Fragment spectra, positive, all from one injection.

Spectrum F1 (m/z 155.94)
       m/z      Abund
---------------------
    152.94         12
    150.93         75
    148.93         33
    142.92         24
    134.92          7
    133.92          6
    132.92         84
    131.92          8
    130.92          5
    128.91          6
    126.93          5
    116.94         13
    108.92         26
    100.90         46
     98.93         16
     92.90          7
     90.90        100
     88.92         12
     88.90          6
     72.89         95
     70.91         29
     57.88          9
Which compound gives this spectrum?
Likely inorganic or metal-containing ion. This scan alone may not settle the call. tR 9.6 min.

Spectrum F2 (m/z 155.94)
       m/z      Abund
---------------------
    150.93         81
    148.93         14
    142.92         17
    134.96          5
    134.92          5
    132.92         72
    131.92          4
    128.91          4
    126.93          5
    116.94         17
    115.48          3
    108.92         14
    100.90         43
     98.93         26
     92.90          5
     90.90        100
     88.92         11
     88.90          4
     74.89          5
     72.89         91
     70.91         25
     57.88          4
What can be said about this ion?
Likely inorganic or metal-containing ion. This scan alone may not settle the call. tR 9.6 min.

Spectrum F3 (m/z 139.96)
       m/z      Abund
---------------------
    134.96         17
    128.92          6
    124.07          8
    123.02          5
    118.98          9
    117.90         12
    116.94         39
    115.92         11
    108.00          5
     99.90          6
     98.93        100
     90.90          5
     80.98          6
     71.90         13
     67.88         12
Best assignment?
Likely inorganic or metal-containing ion. This scan alone may not settle the call. tR 9.6 min.

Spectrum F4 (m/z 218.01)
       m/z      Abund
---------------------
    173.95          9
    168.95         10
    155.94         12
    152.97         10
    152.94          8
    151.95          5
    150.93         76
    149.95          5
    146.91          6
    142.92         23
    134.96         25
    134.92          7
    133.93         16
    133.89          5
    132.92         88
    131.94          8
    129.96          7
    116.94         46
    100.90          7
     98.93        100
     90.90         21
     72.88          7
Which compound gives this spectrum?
Likely inorganic or metal-containing ion. This scan alone may not settle the call. tR 9.6 min.

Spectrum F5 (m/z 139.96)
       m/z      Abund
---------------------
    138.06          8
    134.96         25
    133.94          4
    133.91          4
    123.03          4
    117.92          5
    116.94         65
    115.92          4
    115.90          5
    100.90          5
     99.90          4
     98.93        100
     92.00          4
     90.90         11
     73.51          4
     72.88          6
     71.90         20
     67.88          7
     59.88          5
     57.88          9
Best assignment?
Likely inorganic or metal-containing ion. This scan alone may not settle the call. tR 9.7 min.

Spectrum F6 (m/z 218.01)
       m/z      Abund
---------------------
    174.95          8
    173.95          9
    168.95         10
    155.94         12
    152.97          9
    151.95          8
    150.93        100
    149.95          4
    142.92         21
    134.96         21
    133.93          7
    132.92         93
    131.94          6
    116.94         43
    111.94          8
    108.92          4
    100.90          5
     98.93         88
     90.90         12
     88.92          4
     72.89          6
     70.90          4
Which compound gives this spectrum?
Likely inorganic or metal-containing ion. This scan alone may not settle the call. tR 9.7 min.

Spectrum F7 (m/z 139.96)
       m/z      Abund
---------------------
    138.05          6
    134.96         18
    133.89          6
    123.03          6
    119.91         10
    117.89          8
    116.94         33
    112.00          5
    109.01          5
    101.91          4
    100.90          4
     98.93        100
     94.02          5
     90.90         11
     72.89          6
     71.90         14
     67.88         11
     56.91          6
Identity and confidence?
Likely inorganic or metal-containing ion. This scan alone may not settle the call. tR 9.7 min.

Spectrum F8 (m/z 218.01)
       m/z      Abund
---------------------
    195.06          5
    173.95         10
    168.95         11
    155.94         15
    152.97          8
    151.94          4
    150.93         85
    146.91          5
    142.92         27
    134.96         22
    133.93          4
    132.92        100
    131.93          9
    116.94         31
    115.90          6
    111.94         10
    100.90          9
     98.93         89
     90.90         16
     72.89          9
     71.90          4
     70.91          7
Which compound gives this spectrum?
Likely inorganic or metal-containing ion. This scan alone may not settle the call. tR 9.7 min.

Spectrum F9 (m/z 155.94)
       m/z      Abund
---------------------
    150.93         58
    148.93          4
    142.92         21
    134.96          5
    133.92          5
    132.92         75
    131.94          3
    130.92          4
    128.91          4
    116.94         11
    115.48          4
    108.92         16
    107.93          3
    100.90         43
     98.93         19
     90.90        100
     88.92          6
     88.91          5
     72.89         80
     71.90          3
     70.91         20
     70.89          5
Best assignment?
Likely inorganic or metal-containing ion. This scan alone may not settle the call. tR 9.7 min.

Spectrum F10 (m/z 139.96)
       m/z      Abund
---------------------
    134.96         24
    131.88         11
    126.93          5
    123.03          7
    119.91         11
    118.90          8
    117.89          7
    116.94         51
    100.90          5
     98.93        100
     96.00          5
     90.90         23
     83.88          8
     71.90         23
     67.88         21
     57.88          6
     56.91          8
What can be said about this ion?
Likely inorganic or metal-containing ion. This scan alone may not settle the call. tR 9.8 min.

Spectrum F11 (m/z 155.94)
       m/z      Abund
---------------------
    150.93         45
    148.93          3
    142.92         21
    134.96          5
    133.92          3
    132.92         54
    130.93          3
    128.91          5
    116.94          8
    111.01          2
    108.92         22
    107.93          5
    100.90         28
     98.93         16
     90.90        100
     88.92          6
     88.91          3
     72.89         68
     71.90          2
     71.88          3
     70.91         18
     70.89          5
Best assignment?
Likely inorganic or metal-containing ion. This scan alone may not settle the call. tR 9.8 min.

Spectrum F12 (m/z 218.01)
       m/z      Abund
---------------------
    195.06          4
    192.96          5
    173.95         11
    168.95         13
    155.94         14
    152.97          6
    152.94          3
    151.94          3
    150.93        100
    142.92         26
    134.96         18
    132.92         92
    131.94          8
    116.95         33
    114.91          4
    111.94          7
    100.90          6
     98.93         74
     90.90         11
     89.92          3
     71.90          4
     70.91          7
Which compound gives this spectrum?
Likely inorganic or metal-containing ion. This scan alone may not settle the call. tR 9.8 min.

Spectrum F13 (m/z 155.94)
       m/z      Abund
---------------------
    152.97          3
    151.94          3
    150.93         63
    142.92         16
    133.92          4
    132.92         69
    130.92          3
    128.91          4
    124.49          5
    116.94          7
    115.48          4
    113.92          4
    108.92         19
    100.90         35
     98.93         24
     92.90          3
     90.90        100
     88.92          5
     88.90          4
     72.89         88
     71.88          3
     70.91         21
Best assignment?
Likely inorganic or metal-containing ion. This scan alone may not settle the call. tR 9.8 min.

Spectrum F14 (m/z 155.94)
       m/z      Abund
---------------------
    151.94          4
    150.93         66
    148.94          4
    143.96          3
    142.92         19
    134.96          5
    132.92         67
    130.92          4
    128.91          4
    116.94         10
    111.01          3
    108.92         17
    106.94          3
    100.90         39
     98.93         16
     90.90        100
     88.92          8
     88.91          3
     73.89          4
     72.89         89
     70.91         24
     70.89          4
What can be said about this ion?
Likely inorganic or metal-containing ion. This scan alone may not settle the call. tR 9.8 min.

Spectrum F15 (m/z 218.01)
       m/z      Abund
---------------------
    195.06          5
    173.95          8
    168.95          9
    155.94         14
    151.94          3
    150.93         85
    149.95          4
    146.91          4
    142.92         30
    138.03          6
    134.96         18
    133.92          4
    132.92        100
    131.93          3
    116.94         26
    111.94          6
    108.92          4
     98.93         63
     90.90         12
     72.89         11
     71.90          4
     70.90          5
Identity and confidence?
Likely inorganic or metal-containing ion. This scan alone may not settle the call. tR 9.9 min.

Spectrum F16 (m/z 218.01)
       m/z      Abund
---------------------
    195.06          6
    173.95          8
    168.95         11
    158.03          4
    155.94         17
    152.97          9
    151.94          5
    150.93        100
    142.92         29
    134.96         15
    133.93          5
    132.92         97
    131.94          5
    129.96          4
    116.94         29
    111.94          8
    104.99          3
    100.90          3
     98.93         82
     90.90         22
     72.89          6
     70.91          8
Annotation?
Likely inorganic or metal-containing ion. This scan alone may not settle the call. tR 9.9 min.

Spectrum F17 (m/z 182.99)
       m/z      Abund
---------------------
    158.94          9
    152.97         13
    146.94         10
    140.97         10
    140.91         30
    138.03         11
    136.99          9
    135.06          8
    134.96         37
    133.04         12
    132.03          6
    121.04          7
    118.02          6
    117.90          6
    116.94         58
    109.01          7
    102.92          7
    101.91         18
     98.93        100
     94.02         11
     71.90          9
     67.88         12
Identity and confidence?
Likely inorganic or metal-containing ion. This scan alone may not settle the call. tR 9.9 min.

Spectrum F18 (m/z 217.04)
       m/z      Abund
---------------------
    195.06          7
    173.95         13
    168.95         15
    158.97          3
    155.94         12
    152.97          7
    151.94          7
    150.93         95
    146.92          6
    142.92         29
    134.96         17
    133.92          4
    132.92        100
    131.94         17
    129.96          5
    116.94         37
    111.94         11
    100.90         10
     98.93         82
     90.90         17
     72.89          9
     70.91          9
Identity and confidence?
Likely inorganic or metal-containing ion. This scan alone may not settle the call. tR 10.0 min.

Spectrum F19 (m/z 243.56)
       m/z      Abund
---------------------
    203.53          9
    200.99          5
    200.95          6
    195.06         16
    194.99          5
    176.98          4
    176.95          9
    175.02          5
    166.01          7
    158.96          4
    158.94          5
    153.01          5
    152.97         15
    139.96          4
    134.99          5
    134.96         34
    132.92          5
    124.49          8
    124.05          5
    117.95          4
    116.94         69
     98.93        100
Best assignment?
Likely inorganic or metal-containing ion. This scan alone may not settle the call. tR 10.0 min.

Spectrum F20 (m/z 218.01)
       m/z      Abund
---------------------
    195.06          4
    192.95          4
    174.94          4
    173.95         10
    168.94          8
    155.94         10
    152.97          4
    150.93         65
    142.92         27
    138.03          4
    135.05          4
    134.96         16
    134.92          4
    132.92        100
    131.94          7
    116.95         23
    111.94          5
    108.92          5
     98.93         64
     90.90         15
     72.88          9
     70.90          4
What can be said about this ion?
Likely inorganic or metal-containing ion. This scan alone may not settle the call. tR 10.0 min.

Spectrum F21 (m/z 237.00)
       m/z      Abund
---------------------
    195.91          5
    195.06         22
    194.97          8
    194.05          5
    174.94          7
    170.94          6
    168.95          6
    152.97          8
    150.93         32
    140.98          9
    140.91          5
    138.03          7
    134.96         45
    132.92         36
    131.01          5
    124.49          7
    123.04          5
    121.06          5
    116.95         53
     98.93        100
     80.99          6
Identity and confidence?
Likely inorganic or metal-containing ion. This scan alone may not settle the call. tR 10.0 min.

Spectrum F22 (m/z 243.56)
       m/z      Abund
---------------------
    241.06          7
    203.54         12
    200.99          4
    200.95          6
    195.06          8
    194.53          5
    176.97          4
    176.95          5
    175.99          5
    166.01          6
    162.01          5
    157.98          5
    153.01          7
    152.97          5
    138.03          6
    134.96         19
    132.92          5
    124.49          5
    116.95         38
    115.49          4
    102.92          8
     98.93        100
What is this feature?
Likely inorganic or metal-containing ion. This scan alone may not settle the call. tR 10.0 min.

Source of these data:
Mass spectrometer: impact HD
Study design: Bacterial strains (Paenibacillus peoriae, Pseudomonas fluorescens and an unknown Paenibacillus) were grown on ground coffee and sampled over a time course of 0 to 7 days. Coffee without inoculum serves as a matrix control.
Run type: blank
Data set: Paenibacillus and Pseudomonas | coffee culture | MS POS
Tags: Coffee, Microbial culture
